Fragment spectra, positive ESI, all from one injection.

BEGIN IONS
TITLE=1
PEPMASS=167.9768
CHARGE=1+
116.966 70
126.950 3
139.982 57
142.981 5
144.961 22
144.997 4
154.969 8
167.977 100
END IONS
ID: Reads as inorganic or metal-containing ion. tR 712 s.

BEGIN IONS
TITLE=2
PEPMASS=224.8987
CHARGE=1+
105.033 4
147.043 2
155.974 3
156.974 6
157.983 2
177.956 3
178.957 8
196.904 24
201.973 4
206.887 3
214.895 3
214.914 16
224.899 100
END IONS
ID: Reads as inorganic or metal-containing ion. tR 712 s.

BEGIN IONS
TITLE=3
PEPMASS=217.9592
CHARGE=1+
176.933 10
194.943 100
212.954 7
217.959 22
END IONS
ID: Reads as inorganic or metal-containing ion. tR 714 s.

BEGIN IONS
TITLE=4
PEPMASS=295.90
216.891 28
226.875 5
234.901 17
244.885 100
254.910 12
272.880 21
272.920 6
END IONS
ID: Reads as inorganic or metal-containing ion. tR 714 s.

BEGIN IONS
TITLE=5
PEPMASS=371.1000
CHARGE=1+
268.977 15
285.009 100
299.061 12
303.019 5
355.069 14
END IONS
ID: Reads as siloxane background ion. tR 715 s.

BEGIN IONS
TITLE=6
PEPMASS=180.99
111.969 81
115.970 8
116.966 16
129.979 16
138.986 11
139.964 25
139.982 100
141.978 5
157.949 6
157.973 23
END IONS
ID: Reads as inorganic or metal-containing ion. tR 716 s.

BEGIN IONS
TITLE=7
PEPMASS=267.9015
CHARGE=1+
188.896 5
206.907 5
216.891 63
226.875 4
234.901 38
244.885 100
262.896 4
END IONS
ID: Reads as inorganic or metal-containing ion. tR 716 s.

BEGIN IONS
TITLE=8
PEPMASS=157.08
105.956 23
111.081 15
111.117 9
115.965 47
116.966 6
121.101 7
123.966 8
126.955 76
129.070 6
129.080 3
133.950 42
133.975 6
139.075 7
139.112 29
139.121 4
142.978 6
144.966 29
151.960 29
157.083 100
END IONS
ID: Formula: undetermined. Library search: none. tR 716 s.

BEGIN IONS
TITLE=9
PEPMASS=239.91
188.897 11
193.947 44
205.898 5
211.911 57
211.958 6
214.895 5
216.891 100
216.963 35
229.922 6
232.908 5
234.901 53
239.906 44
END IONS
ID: Reads as inorganic or metal-containing ion. tR 717 s.

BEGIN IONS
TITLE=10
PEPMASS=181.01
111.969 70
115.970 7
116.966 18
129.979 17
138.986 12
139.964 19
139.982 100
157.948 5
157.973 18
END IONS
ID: Reads as inorganic or metal-containing ion. tR 719 s.

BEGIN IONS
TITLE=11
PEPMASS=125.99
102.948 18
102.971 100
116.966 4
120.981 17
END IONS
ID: Reads as inorganic or metal-containing ion. tR 719 s.

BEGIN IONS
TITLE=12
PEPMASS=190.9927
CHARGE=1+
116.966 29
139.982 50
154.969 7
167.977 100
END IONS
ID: Reads as inorganic or metal-containing ion. tR 719 s.

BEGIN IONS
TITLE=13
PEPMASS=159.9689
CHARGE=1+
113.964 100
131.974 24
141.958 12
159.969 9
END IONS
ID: Reads as inorganic or metal-containing ion. tR 720 s.

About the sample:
Organisms in the study include: Homo sapiens, Felis catus
Mass spectrometer: qExactive
Sample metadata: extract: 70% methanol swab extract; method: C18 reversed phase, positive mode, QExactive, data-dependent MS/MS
Data set: Fermentation Festival Samples GNPS
